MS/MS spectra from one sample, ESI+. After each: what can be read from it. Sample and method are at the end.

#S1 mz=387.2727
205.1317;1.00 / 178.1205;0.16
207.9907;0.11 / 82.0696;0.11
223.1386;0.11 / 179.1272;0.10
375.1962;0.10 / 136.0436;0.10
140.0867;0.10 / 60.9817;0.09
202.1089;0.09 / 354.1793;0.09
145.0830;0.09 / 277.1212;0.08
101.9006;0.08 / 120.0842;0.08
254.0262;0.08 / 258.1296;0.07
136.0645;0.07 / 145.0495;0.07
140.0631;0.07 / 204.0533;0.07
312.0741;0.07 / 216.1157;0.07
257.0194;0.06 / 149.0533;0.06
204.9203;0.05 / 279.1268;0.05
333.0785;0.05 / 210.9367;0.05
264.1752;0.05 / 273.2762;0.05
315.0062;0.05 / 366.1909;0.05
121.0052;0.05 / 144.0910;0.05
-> Best ion formula, uncertain: C20H36N4NaO2+. This scan alone may not settle the call. Estimated probability 0.84. Eluted at 3.7 min.
Peak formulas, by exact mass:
- 145.0495 C5H6N4Na+
- 178.1205 C9H17NNaO+
- 179.1272 C7H16N4Na+
- 205.1317 C10H18N2NaO+ (loss of C10H18N2O)

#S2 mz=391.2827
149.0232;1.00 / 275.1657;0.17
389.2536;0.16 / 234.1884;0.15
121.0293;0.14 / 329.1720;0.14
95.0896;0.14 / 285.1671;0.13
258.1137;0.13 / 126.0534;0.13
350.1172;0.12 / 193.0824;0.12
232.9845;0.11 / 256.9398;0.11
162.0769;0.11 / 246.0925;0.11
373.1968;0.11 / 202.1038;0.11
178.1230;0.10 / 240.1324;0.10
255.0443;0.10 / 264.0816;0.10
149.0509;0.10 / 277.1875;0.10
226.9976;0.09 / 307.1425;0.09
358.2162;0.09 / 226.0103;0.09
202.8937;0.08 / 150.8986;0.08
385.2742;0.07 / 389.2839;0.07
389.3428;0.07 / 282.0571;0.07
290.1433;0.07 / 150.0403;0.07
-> Best ion formula, uncertain: C24H39O4+. Much of the strong signal is not assigned to this ion. Eluted at 4.2 min.

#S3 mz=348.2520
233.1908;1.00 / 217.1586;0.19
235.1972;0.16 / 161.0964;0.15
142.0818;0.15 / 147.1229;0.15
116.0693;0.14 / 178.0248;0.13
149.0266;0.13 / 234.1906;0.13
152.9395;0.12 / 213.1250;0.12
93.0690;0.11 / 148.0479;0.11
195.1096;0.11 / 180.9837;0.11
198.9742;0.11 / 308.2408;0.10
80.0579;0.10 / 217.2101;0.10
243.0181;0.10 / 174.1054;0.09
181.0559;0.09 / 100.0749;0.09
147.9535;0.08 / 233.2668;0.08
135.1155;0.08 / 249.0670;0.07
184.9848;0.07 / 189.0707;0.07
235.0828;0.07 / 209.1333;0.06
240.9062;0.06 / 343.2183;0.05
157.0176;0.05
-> Best ion formula, uncertain: C21H34NO3+. Eluted at 4.9 min.

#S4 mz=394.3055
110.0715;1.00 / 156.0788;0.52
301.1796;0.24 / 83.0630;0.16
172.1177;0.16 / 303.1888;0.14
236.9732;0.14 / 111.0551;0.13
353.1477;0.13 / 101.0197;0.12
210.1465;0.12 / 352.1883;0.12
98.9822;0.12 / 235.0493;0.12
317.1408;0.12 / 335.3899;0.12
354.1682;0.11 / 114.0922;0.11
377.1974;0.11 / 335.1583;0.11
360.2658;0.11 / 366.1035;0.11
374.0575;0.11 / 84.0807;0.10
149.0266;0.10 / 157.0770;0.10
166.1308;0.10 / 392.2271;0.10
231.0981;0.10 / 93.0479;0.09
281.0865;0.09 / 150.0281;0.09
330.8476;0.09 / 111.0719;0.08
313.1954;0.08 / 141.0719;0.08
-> C22H40N3O3+; most likely C22H39N3O3 as [M+H]+. No structure assigned. Much of the strong signal is not assigned to this ion. Eluted at 6.6 min.

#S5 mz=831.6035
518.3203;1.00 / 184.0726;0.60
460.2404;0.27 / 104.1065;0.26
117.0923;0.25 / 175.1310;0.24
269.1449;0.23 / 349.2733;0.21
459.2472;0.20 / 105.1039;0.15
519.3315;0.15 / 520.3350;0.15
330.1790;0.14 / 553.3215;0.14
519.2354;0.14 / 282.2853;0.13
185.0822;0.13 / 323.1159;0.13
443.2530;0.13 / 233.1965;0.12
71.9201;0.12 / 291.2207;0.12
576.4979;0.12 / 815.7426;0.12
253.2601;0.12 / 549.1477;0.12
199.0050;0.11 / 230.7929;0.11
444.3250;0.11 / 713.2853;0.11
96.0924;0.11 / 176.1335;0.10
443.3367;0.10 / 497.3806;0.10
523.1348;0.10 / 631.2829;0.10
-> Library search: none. Formula: undetermined. By mass alone: 117.0923 C6H13O2+, 104.1065 C5H14NO+. Possible markers: 104.1065 (choline). Eluted at 6.7 min.

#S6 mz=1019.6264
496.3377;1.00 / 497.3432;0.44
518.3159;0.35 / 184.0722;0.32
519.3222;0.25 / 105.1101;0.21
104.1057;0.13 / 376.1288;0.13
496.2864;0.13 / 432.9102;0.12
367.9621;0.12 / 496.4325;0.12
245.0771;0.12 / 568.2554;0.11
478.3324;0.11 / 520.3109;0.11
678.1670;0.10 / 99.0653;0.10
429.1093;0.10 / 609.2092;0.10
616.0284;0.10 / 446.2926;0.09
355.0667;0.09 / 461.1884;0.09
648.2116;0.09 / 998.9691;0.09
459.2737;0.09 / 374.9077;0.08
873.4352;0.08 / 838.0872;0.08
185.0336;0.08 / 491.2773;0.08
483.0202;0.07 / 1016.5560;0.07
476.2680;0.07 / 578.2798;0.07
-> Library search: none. Formula: undetermined. By mass alone: 104.1057 C5H14NO+, 99.0653 C3H7N4+. Eluted at 6.8 min.

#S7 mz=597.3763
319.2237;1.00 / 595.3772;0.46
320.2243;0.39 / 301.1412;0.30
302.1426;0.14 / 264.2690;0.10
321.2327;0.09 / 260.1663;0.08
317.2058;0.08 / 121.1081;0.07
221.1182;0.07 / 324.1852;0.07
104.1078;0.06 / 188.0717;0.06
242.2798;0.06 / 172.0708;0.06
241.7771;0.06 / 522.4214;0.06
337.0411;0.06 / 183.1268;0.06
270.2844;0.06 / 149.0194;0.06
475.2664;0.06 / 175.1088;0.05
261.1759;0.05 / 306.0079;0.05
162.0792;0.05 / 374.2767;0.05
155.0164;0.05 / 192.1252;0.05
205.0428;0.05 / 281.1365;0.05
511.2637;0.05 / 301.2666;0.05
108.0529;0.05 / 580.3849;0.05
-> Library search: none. Formula: undetermined. By mass alone: 172.0708 C6H10N3O3+, 104.1078 C5H14NO+. Eluted at 7.4 min.

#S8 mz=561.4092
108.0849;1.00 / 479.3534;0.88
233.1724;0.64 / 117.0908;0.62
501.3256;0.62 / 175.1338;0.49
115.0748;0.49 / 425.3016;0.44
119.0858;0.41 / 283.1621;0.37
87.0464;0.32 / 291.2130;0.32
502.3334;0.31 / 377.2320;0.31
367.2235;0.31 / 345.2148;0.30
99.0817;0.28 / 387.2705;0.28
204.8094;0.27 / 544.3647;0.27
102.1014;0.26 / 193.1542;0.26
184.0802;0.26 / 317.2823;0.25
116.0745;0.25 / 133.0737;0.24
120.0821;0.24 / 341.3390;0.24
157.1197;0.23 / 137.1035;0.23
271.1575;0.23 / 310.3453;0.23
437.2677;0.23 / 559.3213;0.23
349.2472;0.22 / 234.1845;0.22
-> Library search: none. Formula: undetermined. Mass differences fit C3H9N to 502.3334. By mass alone: 120.0821 C8H10N+, 119.0858 C9H11+, 102.1014 C4H12N3+, 99.0817 C6H11O+. Possible markers: 120.0821 (phenylalanine immonium). Eluted at 8.1 min.

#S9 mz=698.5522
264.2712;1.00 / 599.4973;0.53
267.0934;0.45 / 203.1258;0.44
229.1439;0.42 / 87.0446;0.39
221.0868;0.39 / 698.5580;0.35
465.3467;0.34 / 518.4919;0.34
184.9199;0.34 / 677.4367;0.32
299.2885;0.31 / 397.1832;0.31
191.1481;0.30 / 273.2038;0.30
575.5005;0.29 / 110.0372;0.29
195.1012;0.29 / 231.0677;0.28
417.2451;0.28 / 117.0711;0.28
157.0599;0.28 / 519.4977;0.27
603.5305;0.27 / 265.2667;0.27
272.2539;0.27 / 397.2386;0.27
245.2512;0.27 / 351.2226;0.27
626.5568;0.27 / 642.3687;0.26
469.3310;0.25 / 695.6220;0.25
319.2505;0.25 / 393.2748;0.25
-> Best ion formula, uncertain: C40H76NO8+. This scan alone may not settle the call. Eluted at 10.7 min.

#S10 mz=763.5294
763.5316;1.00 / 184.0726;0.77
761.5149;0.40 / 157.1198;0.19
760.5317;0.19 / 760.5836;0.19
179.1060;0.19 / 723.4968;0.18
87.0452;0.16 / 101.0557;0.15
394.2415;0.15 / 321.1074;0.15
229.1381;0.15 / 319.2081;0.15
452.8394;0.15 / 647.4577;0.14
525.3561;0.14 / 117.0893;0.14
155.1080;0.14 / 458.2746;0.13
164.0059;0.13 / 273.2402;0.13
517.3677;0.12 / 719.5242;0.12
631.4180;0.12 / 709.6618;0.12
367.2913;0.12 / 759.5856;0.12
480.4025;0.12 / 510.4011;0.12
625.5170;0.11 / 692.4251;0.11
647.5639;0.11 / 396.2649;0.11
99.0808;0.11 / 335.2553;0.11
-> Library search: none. Formula: undetermined. By mass alone: 155.1080 C9H15O2+, 87.0452 C4H7O2+. Eluted at 11.0 min.

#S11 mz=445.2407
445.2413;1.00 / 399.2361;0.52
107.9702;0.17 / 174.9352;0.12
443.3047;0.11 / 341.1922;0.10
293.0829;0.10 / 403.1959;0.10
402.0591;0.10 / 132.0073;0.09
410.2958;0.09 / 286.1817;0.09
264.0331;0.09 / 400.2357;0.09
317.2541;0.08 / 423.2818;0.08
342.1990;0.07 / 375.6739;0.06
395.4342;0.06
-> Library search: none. Formula: undetermined. Mass differences fit C3H6 to 403.1959, CH2O2 to 399.2361. Eluted at 13.0 min.

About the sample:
Species named by the depositors: Homo sapiens
Acquired on: maXis
Preparation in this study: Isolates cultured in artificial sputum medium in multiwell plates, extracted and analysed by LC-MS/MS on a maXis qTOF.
Material: culture
Medium: artificial sputum medium
Title: CF Strains ASM Media
MassIVE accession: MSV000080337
